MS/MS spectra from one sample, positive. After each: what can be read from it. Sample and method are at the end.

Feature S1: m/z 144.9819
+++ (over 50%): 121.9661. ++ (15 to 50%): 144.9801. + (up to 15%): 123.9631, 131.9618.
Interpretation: Likely inorganic or metal-containing ion. Confidence 0.80. Eluted at 626 s.

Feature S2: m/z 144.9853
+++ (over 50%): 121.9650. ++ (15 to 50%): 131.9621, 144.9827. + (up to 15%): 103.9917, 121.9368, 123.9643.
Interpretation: Best ion formula, uncertain: C5H2N2NaS+. Some main peaks are unassigned, so the spectrum may be mixed. Eluted at 627 s.

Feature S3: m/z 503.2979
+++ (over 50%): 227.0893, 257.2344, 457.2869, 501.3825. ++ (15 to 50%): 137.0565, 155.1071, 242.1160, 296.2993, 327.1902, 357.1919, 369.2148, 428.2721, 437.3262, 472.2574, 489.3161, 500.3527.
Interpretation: Best ion formula, uncertain: C27H44NaO7+. Eluted at 627 s.

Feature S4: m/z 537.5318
+++ (over 50%): 282.2785 [C18H36NO+], 537.5340 [C34H69N2O2+ (precursor)]. ++ (15 to 50%): 281.2943 [C18H37N2+], 283.2824, 299.3058 [C18H39N2O+]. + (up to 15%): 300.3130.
Interpretation: Tentatively N-[2-(hexadecanoylamino)ethyl]hexadecanamide, CCCCCCCCCCCCCCCC(=O)NCCNC(=O)CCCCCCCCCCCCCCC or a related isomer (C34H68N2O2, [M+H]+). Likely class: Fatty Acyls. Confidence 0.68. Eluted at 629 s.
Structure candidates for C34H68N2O2 [M+H]+, most likely first: 68% N-[2-(hexadecanoylamino)ethyl]hexadecanamide, CCCCCCCCCCCCCCCC(=O)NCCNC(=O)CCCCCCCCCCCCCCC | 32% none of these

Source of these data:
Species: Homo sapiens
MS platform: maXis impact HD
Study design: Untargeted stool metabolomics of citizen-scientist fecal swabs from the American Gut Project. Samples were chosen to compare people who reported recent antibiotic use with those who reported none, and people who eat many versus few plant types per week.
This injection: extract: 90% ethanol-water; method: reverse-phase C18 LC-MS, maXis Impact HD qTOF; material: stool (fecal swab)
Project: American Gut Phase 1 - Metabolomics
Repository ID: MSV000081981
